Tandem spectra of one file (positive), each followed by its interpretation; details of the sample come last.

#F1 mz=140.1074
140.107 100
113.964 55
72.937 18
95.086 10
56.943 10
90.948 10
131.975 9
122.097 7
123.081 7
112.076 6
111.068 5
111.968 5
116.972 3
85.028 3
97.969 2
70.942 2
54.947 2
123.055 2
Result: Best ion formula, uncertain: C8H14NO+. Elutes at 2.8 min.

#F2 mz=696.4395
89.060 100 C4H9O2+ (piece *CCOCCO)
133.086 51 C6H13O3+ (piece *CCOCCOCCO)
87.044 15 C4H7O2+
177.113 10 C8H17O4+ (piece *CCOCCOCCOCCO)
86.097 6
70.065 5
90.063 4
116.071 3
180.102 3
Result: [M+NH4]+ of C30H62O16, probably HO-PEG15-OH, OCCOCCOCCOCCOCCOCCOCCOCCOCCOCCOCCOCCOCCOCCOCCO. Likely class: Organooxygen compounds. Elutes at 2.9 min.
Structure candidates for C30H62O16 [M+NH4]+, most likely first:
- 0.87 HO-PEG15-OH, OCCOCCOCCOCCOCCOCCOCCOCCOCCOCCOCCOCCOCCOCCOCCO
- 0.13 something else

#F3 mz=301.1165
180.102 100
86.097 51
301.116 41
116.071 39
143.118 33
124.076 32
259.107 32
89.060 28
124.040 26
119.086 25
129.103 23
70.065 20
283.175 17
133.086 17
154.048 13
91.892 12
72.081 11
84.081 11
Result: Losses from the precursor: C2H2O to 259.107. Low-mass fragments fit 143.118 C7H15N2O+, 133.086 C6H13O3+, 129.103 C6H13N2O+, 124.076 C7H10NO+, 124.040 C6H6NO2+, 119.086 C9H11+, 116.071 C5H10NO2+, 89.060 C4H9O2+, 86.097 C5H12N+, 84.081 C5H10N+, 72.081 C4H10N+, 70.065 C4H8N+. Formula: undetermined. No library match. Elutes at 2.7 min.

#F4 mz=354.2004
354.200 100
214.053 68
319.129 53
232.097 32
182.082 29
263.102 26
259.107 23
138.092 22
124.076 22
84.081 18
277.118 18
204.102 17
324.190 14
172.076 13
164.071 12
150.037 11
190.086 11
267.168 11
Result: Best ion formula, uncertain: C15H29N3NaO5+. This scan alone may not settle the call. Elutes at 2.7 min.

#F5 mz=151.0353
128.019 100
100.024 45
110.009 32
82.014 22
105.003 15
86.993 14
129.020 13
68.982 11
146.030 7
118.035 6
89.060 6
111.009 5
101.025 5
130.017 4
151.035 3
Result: Reads as magnesium adduct ion (MgC5H7N2O2+). Elutes at 2.6 min.

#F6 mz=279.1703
120.081 100 C8H10N+ (loss of C7H13NO3)
235.108 49 C12H15N2O3+ (loss of C3H8)
72.081 47 C4H10N+
180.102 40 C10H14NO2+ (loss of C5H9NO)
132.102 17 C6H14NO2+ (loss of C9H9NO)
217.097 12 C12H13N2O2+ (loss of C3H10O)
279.170 9 C15H23N2O3+ precursor
121.084 7
149.024 5 C8H5O3+ (loss of C7H18N2)
166.086 4
191.082 3
219.149 3
181.105 3
55.055 3
Result: Ion C15H23N2O3+, likely [M+H]+ of C15H22N2O3; structure open. Likely class: Carboxylic acids and derivatives. Elutes at 2.8 min.
Structure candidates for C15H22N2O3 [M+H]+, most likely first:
- 0.20 COC(=O)C(Cc1ccccc1)NC(=O)C(N)C(C)C
- 0.80 something else

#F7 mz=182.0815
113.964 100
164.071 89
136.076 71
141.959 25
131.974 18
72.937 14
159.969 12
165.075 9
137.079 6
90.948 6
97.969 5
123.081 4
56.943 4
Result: Best ion formula, uncertain: C9H12NO3+. Much of the strong signal is not assigned to this ion. Elutes at 2.9 min.

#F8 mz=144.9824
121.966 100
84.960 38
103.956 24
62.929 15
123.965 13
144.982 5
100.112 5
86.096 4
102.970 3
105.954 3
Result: Reads as inorganic or metal-containing ion. Elutes at 2.9 min.

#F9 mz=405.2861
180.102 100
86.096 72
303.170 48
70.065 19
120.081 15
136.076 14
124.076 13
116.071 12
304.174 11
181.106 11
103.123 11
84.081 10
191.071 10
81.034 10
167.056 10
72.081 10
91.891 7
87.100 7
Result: Formula candidates: C22H37N4O3+ (85% of fragment height). If right, neutral C22H36N4O3, [M+H]+. If C22H37N4O3+: assigned ions: 303.170 C17H23N2O3+, 191.071 C11H11O3+, 180.102 C10H14NO2+, 167.056 C6H7N4O2+, 136.076 C8H10NO+, 124.076 C7H10NO+, 120.081 C8H10N+, 116.071 C5H10NO2+, 103.123 C5H15N2+, 86.096 C5H12N+, 84.081 C5H10N+, 81.034 C5H5O+, 72.081 C4H10N+, 70.065 C4H8N+. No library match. Elutes at 2.7 min.

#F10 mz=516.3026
89.060 100 C4H9O2+
133.086 53 C6H13O3+
87.044 46 C4H7O2+
99.044 37 C5H7O2+
111.044 29 C6H7O2+
70.065 28
155.070 20 C8H11O3+
136.076 16
69.034 16 C4H5O+
83.049 13 C5H7O+
72.081 11
125.060 8 C7H9O2+
195.123 8 C8H19O5+
86.096 8
173.081 8 C8H13O4+
129.102 8
226.155 7
131.070 7 C6H11O3+
Result: Best ion formula, uncertain: C22H46NO12+. Elutes at 2.6 min.

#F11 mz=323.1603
164.071 100 C9H10NO2+ (loss of C7H13NO3)
182.081 83 C9H12NO3+ (loss of C7H11NO2)
124.076 23 C7H10NO+ (loss of C9H13NO4)
165.074 10
136.076 9 C8H10NO+ (loss of C8H13NO4)
183.085 8
Result: Best ion formula, uncertain: C16H23N2O5+. Elutes at 2.7 min.

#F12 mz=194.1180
194.118 100 C11H16NO2+ precursor
89.060 68
135.044 40 C8H7O2+ (loss of C3H9N)
138.128 24 C9H16N+ (loss of C2O2)
109.959 21
124.112 18 C8H14N+ (loss of C3H2O2)
172.977 13
152.107 13 C9H14NO+ (loss of C2H2O)
177.055 13
91.892 13
133.086 12
170.973 12
131.951 12
125.964 12
130.017 11
135.117 11 C10H15+ (loss of CHNO2)
58.066 10 C3H8N+ (loss of C8H8O2)
73.029 10 C3H5O2+ (loss of C8H11N)
Result: Ion C11H16NO2+, likely [M+H]+ of C11H15NO2; structure open. Elutes at 2.8 min.

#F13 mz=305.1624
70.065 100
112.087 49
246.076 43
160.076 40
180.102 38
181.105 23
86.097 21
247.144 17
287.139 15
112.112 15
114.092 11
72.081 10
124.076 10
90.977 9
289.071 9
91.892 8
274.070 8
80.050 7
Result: Low-mass fragments fit 124.076 C7H10NO+, 114.092 C6H12NO+, 112.112 C7H14N+, 112.087 C5H10N3+, 86.097 C5H12N+, 80.050 C5H6N+, 72.081 C4H10N+, 70.065 C4H8N+. Formula: undetermined. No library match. Elutes at 2.7 min.

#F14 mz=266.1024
120.081 100 C8H10N+ phenylalanine immonium
202.087 27 C12H12NO2+ (loss of CH2O2 + H2O)
166.086 20 C9H12NO2+ (piece *NC(Cc1ccccc1)C(=O)O)
101.023 18 C4H5O3+ (piece *C(=O)CCC(=O)O)
121.084 9
220.097 8 C12H14NO3+ (loss of CH2O2)
248.092 6 C13H14NO4+ (loss of H2O)
131.049 5 C9H7O+ (loss of C4H9NO4)
230.081 3
203.090 3
Result: [M+H]+ of C13H15NO5, probably N-succinyl-phenylalanine, O=C(O)CCC(=O)NC(Cc1ccccc1)C(=O)O. Likely class: Carboxylic acids and derivatives. Elutes at 2.7 min.
Structure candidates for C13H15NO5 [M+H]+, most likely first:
- 0.74 N-succinyl-phenylalanine, O=C(O)CCC(=O)NC(Cc1ccccc1)C(=O)O
- 0.26 something else

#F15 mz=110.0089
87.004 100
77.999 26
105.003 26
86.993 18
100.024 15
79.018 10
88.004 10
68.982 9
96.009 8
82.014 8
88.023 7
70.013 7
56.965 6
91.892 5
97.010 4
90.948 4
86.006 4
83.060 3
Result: Reads as magnesium adduct ion (MgC3H4NO2+). Elutes at 2.8 min.

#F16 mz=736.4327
89.060 100 C4H9O2+
133.086 53 C6H13O3+
87.044 27 C4H7O2+
99.044 21 C5H7O2+
111.044 12 C6H7O2+
155.070 12 C8H11O3+
69.034 11 C4H5O+
90.063 7
177.113 7 C8H17O4+
125.060 7 C7H9O2+
73.029 6 C3H5O2+
131.071 5 C6H11O3+
83.049 5 C5H7O+
95.049 4 C6H7O+
173.081 4
73.065 3
70.065 3
Result: Ion C32H66NO17+, likely [M+NH4]+ of C32H62O17; structure open. Elutes at 2.9 min.
Structure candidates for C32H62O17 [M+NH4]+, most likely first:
- 0.12 OCCOCCOCCOCCOCCOCCOCCOC1COC2C(OCCOCCOCCOCCOCCOCCO)COC12 (in silico)
- 0.88 something else

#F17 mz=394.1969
235.108 100 C12H15N2O3+ (loss of C7H13NO3)
120.081 54 C8H10N+
89.060 53 C4H9O2+
133.086 30 C6H13O3+
86.097 20 C5H12N+
175.087 19 C10H11N2O+
263.103 18 C13H15N2O4+ (loss of C6H13NO2)
236.111 12
130.065 9 C9H8N+
190.086 8 C11H12NO2+
217.097 8 C12H13N2O2+ (loss of C7H15NO4)
172.076 8 C11H10NO+
101.060 8 C5H9O2+
132.102 6 C6H14NO2+
87.044 5 C4H7O2+
201.124 5 C9H17N2O3+ (loss of C10H11NO3)
145.086 5 C7H13O3+
121.084 5
Result: Ion C19H28N3O6+, likely [M+H]+ of C19H27N3O6; structure open. Likely class: Polypeptides. Elutes at 2.8 min.
Structure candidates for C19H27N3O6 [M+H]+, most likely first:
- 0.30 Asp-Phe-Leu, CC(C)CC(NC(=O)C(Cc1ccccc1)NC(=O)C(N)CC(=O)O)C(=O)O
- 0.18 Asp-Phe-Ile, CCC(C)C(NC(=O)C(Cc1ccccc1)NC(=O)C(N)CC(=O)O)C(=O)O
- 0.52 something else

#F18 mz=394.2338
136.076 100 C8H10NO+
235.144 77 C13H19N2O2+ (loss of C7H13NO3)
72.081 32 C4H10N+
263.139 20 C14H19N2O3+ (loss of C6H13NO2)
236.148 11
137.079 9
231.170 5 C11H23N2O3+ (loss of C9H9NO2)
86.097 5 C5H12N+
190.123 3
Result: [M+H]+ of C20H31N3O5; a weak lead is Tyr-Val-Ile, CCC(C)C(NC(=O)C(NC(=O)C(N)Cc1ccc(O)cc1)C(C)C)C(=O)O or something close to it. Elutes at 2.7 min.
Structure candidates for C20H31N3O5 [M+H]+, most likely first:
- 0.11 Tyr-Val-Leu, CC(C)CC(NC(=O)C(NC(=O)C(N)Cc1ccc(O)cc1)C(C)C)C(=O)O
- 0.07 Tyr-Val-Ile, CCC(C)C(NC(=O)C(NC(=O)C(N)Cc1ccc(O)cc1)C(C)C)C(=O)O
- 0.82 something else

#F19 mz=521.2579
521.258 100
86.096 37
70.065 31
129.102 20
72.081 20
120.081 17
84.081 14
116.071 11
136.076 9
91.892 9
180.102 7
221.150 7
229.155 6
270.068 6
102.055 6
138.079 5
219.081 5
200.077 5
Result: Low-mass fragments fit 136.076 C8H10NO+, 129.102 C6H13N2O+, 120.081 C8H10N+, 116.071 C5H10NO2+, 102.055 C4H8NO2+, 86.096 C5H12N+, 84.081 C5H10N+, 72.081 C4H10N+, 70.065 C4H8N+. Formula: undetermined. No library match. Elutes at 2.6 min.

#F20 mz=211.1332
124.076 100
133.101 100 C10H13+ (loss of C2H6O3)
151.112 92 C10H15O+ (loss of C2H4O2)
125.079 32
164.107 32
193.123 29 C12H17O2+ (loss of H2O)
147.117 27 C11H15+ (loss of CH2O2 + H2O)
211.133 25 C12H19O3+ precursor
192.102 24
155.071 21 C8H11O3+ (loss of C4H8)
109.065 20 C7H9O+ (loss of C5H10O2)
194.118 19
175.112 17 C12H15O+ (loss of 2 H2O)
93.070 17 C7H9+ (loss of C5H10O3)
69.070 16 C5H9+ (loss of C7H10O3)
107.086 15 C8H11+ (loss of C4H8O3)
89.060 13
137.060 13 C8H9O2+ (loss of C4H10O)
Result: Ion C12H19O3+, likely [M+H]+ of C12H18O3; structure open. Elutes at 2.6 min.
Structure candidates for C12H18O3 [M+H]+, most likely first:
- 0.27 Jasmonic acid, CCC=CCC1C(=O)CCC1CC(=O)O
- 0.04 Botryosphaerinone, CCC=CCC1CC(=O)CC1CC(=O)O
- 0.03 CCC=CCC12OC1CCC2CC(=O)O
- 0.66 something else

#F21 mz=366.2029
207.113 100 C11H15N2O2+ (loss of C7H13NO3)
120.081 38 C8H10N+
235.108 15 C12H15N2O3+ (loss of C6H13NO2)
87.055 13 C3H7N2O+
208.117 13
162.091 12 C10H12NO+
86.097 10 C5H12N+
253.152 6
60.045 4 C2H6NO+
144.081 4 C10H10N+
132.102 4 C6H14NO2+
142.013 4
173.129 4
70.065 3
Result: Ion C18H28N3O5+, likely [M+H]+ of C18H27N3O5; structure open. Likely class: Polypeptides. Elutes at 2.8 min.
Structure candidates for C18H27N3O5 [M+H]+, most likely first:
- 0.20 Ser-Phe-Leu, CC(C)CC(NC(=O)C(Cc1ccccc1)NC(=O)C(N)CO)C(=O)O
- 0.14 Ser-Phe-Ile, CCC(C)C(NC(=O)C(Cc1ccccc1)NC(=O)C(N)CO)C(=O)O
- 0.66 something else

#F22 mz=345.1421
140.017 100
173.129 50 C8H17N2O2+ (loss of C8H5NaO3)
86.097 42 C5H12N+
165.055 30 C9H9O3+ (loss of C7H13N2NaO2)
182.027 26
85.029 20 C4H5O2+
72.081 14 C4H10N+
187.144 14 C9H19N2O2+ (loss of C7H3NaO3)
345.143 14 C16H22N2NaO5+ precursor
146.118 14 C7H16NO2+ (loss of C9H6NNaO3)
137.096 12 C9H13O+
201.124 11 C9H17N2O3+ (loss of C7H5NaO2)
119.086 10 C9H11+
101.071 8 C4H9N2O+
204.063 8 C9H11NNaO3+ (loss of C7H11NO2)
185.165 7
165.091 6 C10H13O2+ (loss of C6H9N2NaO3)
199.181 6
Result: Best ion formula, uncertain: C16H22N2NaO5+. This ion alone may not settle the call. Elutes at 2.7 min.

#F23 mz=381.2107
381.210 100 C16H30N4NaO5+ precursor
268.127 60 C10H19N3NaO4+ (loss of C6H11NO)
86.097 38 C5H12N+
155.043 23 C4H8N2NaO3+
70.065 23 C4H8N+
120.081 23 C8H10N+
72.081 19 C4H10N+
84.081 18 C5H10N+
116.071 16 C5H10NO2+
124.076 13 C7H10NO+
81.034 11 C5H5O+
222.122 10 C9H17N3NaO2+ (loss of C7H13NO3)
187.108 10 C8H15N2O3+ (loss of C8H15N2NaO2)
180.102 9 C10H14NO2+
166.087 8 C9H12NO2+
110.071 8 C5H8N3+
191.071 8 C11H11O3+ (loss of C5H19N4NaO2)
137.060 7 C8H9O2+
Result: Ion C16H30N4NaO5+, likely [M+Na]+ of C16H30N4O5; structure open. Elutes at 2.6 min.

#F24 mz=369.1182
177.055 100 C10H9O3+ (loss of C7H12O6)
223.028 12
178.058 12
163.039 5 C9H7O3+
124.076 5
241.038 4
205.018 4
Result: [M+H]+ of C17H20O9; a weak lead is Methyl chlorogenate, COC(=O)C1(O)CC(O)C(O)C(OC(=O)C=Cc2ccc(O)c(O)c2)C1 or something close to it. Elutes at 2.7 min.
Structure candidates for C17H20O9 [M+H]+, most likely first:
- 0.07 COc1ccc(C=CC(=O)OC2CC(O)(C(=O)O)CC(O)C2O)cc1O
- 0.06 Methyl chlorogenate, COC(=O)C1(O)CC(O)C(O)C(OC(=O)C=Cc2ccc(O)c(O)c2)C1
- 0.03 3-O-Feruloylquinic acid, COc1cc(C=CC(=O)OC2CC(O)(C(=O)O)CC(O)C2O)ccc1O
- 0.03 COc1ccc(C=CC(=O)OC2C(O)CC(O)(C(=O)O)CC2O)cc1O
- 0.81 something else

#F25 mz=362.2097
86.096 100 C5H12N+
202.127 72 C10H20NOS+ (loss of C6H12N2O3)
217.137 71 C10H21N2OS+ (loss of C6H11NO3)
70.065 64 C4H8N+
72.081 51 C4H10N+
201.124 47 C9H17N2O3+ (loss of C7H15NOS)
188.071 44 C11H10NO2+ (loss of C5H22N2O2S)
104.053 42 C4H10NS+
120.081 33 C8H10N+
172.115 29 C9H18NS+ (loss of C7H14N2O4)
116.071 27 C5H10NO2+
132.081 25 C9H10N+
216.113 24
205.097 24
219.149 23 C13H19N2O+ (loss of C3H13NO3S)
187.087 21 C11H11N2O+ (loss of C5H21NO3S)
245.132 21 C11H21N2O2S+ (loss of C5H11NO2)
129.102 20 C6H13N2O+
Result: Ion C16H32N3O4S+, likely [M+H]+ of C16H31N3O4S; structure open. Elutes at 2.6 min.
Structure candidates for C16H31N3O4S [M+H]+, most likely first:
- 0.11 Met-Ile-Val, CCC(C)C(NC(=O)C(N)CCSC)C(=O)NC(C(=O)O)C(C)C
- 0.09 Met-Leu-Val, CSCCC(N)C(=O)NC(CC(C)C)C(=O)NC(C(=O)O)C(C)C
- 0.80 something else

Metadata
Sample origin: Homo sapiens
Instrument: Q Exactive
Study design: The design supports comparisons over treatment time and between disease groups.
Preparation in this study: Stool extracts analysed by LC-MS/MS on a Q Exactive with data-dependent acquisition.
Time: week 2
Material: feces
Clinical group: ulcerative colitis
Data set: Untargeted Metabolomics Samples UCSD
